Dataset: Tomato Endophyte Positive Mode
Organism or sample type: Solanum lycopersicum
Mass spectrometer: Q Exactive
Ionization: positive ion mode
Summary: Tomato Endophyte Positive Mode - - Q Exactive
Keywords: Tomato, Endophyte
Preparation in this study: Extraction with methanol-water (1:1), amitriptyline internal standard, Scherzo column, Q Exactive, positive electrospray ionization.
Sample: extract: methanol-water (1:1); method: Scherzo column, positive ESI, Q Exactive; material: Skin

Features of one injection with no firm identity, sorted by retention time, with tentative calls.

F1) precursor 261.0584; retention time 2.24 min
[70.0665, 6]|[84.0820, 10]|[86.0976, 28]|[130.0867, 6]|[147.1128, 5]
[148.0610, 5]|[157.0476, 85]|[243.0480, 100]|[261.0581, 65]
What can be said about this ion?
Neutral losses: H2O to 243.0480. Formula: undetermined. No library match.

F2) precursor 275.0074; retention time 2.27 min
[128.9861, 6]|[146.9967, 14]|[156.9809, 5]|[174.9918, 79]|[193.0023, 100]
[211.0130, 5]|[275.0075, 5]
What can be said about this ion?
Reads as metal adduct ion. (p = 0.89)

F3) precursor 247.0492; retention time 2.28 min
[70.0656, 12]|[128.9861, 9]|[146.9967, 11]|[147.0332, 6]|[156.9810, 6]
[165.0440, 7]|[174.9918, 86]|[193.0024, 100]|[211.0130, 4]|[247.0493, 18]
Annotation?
Reads as metal adduct ion. (p = 0.75)

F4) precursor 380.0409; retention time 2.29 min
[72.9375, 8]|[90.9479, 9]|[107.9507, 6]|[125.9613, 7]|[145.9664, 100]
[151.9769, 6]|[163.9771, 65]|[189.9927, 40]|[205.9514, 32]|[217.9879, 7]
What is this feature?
Reads as inorganic or metal-containing ion. (p = 0.80)

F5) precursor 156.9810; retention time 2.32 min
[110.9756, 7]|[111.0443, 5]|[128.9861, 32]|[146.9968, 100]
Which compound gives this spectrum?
Neutral losses: CO to 128.9861. Formula: undetermined. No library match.

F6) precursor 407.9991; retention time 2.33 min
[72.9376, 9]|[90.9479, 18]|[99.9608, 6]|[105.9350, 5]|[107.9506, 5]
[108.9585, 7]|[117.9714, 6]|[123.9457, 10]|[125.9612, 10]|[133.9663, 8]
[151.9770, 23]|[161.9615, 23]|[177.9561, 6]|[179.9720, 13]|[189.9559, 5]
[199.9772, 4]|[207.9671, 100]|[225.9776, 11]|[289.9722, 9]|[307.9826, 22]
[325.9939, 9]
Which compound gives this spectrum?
Reads as inorganic or metal-containing ion. (p = 0.80)

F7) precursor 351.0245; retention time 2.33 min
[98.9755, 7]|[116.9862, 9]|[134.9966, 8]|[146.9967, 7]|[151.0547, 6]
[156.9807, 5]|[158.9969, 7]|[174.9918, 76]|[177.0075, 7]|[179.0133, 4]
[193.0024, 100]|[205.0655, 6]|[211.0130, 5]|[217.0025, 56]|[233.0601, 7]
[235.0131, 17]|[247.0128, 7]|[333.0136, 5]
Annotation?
Reads as metal adduct ion. (p = 0.61)

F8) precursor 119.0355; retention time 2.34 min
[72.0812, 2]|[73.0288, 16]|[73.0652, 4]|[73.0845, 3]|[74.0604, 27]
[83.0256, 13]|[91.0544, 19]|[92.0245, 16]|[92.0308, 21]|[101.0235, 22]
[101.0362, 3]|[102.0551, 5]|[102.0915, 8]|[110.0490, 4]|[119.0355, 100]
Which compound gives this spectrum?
Composition C5H3N4+; not identified further. A better scan would help confirm this.

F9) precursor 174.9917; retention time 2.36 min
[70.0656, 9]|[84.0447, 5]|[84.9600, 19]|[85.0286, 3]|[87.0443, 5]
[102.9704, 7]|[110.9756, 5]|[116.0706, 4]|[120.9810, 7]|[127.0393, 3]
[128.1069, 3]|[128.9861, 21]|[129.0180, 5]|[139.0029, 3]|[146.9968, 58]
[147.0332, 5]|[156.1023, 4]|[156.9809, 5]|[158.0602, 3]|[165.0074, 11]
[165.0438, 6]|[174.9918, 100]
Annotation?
Probably not a sample metabolite as such: calcium adduct ion, CaC4H7O5+. (p = 0.82)

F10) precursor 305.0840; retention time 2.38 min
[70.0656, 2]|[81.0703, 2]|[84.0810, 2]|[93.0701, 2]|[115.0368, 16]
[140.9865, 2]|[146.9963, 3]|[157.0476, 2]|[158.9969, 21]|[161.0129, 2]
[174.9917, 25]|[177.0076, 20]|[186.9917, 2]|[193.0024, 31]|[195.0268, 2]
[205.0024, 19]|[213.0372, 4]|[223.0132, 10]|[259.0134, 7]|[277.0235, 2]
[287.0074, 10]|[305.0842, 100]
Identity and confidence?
Composition C10H18NaO9+; not identified further. A better scan would help confirm this. Some main peaks are unassigned, so the spectrum may be mixed.

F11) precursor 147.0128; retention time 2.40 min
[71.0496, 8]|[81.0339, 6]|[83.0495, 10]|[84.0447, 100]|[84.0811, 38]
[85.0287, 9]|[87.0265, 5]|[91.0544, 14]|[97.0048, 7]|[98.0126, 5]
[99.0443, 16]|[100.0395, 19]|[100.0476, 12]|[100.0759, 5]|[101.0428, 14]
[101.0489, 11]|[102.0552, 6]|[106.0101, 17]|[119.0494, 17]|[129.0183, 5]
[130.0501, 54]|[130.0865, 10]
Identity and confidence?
By mass alone: 99.0443 C5H7O2+, 85.0287 C4H5O2+, 83.0495 C5H7O+, 81.0339 C5H5O+, 71.0496 C4H7O+. Formula: undetermined. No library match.

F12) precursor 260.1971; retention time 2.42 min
[72.0812, 10] = C4H10N+ (C8H16N2O3 lost)|[84.0446, 5] = C4H6NO+ (C8H20N2O2 lost)|[84.0811, 100] = C5H10N+ (C7H16N2O3 lost)|[86.0967, 83] = C5H12N+ (C7H14N2O3 lost)|[101.1075, 4] = C5H13N2+ (C7H13NO3 lost)
[129.1025, 61] = C6H13N2O+ (C6H13NO2 lost)|[130.0866, 64] = C6H12NO2+ (C6H14N2O lost)|[132.0202, 6]|[144.1022, 10] = C7H14NO2+ (C5H12N2O lost)|[147.1131, 82] = C6H15N2O2+ (C6H11NO lost)
[151.0185, 4]|[161.1290, 8] = C7H17N2O2+ (C5H9NO lost)|[178.0262, 6]|[214.0274, 5]|[242.1868, 8] = C12H24N3O2+ (H2O lost)
[243.1710, 5] = C12H23N2O3+ (NH3 lost)|[260.1972, 48] = C12H26N3O3+ precursor
Identity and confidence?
Likely formula C12H25N3O3 ([M+H]+, ion C12H26N3O3+). Class: Carboxylic acids and derivatives. (p = 0.98).
Chance of each structure for C12H25N3O3 [M+H]+: isoleucyl-lysine, CCC(C)C(N)C(=O)NC(CCCCN)C(=O)O (20%) | leucyllysine, CC(C)CC(N)C(=O)NC(CCCCN)C(=O)O (12%) | something else (68%)

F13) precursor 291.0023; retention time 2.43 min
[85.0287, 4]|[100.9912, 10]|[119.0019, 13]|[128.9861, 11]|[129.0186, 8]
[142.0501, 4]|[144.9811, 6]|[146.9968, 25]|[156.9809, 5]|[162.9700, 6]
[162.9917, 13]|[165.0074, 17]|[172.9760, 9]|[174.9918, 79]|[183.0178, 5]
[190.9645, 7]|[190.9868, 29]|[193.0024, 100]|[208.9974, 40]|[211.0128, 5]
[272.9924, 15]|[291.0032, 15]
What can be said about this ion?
Neutral losses: H2O to 272.9924. Formula candidates: C6H13O9P2+, score 0.67. If right, neutral C6H12O9P2, [M+H]+. If C6H13O9P2+: fragments: 272.9924 C6H11O8P2+, 208.9974 C2H11O7P2+, 193.0024 C2H11O6P2+, 190.9868 C2H9O6P2+, 174.9918 C2H9O5P2+, 172.9760 C2H7O5P2+, 162.9917 CH9O5P2+, 156.9809 C2H7O4P2+, 146.9968 CH9O4P2+, 144.9811 CH7O4P2+, 129.0186 C5H5O4+, 128.9861 CH7O3P2+, 119.0019 H9O3P2+, 85.0287 C4H5O2+. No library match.

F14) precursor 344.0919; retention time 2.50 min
[112.0234, 2] = CH6NO5+|[151.0330, 1] = C7H7N2S+ (C6H11NO6 lost)|[153.0663, 6] = C7H9N2O2+ (C6H9NO4S lost)|[165.0663, 6] = C8H9N2O2+ (C5H9NO4S lost)|[191.0818, 1] = C10H11N2O2+ (C3H7NO4S lost)
[197.0383, 19] = C8H9N2O2S+ (C5H9NO4 lost)|[223.0539, 1] = C10H11N2O2S+ (C3H7NO4 lost)|[225.0699, 12] = C10H13N2O2S+ (C3H5NO4 lost)|[241.0646, 8] = C10H13N2O3S+ (C3H5NO3 lost)|[269.0592, 17] = C11H13N2O4S+ (C2H5NO2 lost)
[280.0752, 9] = C12H14N3O3S+ (CH2O2 + H2O lost)|[298.0853, 3] = C12H16N3O4S+ (CH2O2 lost)|[326.0811, 30] = C13H16N3O5S+ (H2O lost)|[326.1230, 2]|[344.0919, 100] = C13H18N3O6S+ precursor
Best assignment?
Likely formula C13H17N3O6S ([M+H]+, ion C13H18N3O6S+). (p = 0.72)

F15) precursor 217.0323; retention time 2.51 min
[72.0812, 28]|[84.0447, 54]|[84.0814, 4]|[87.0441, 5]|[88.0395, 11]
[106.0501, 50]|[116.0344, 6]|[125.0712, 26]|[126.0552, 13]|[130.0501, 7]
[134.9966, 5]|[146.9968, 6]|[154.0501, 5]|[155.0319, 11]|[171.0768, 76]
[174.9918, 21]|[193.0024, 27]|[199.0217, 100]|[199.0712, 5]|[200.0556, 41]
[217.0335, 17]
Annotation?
Likely formula C6H10O7 ([M+Na]+, ion C6H10NaO7+). Some main peaks are unassigned, so the spectrum may be mixed.
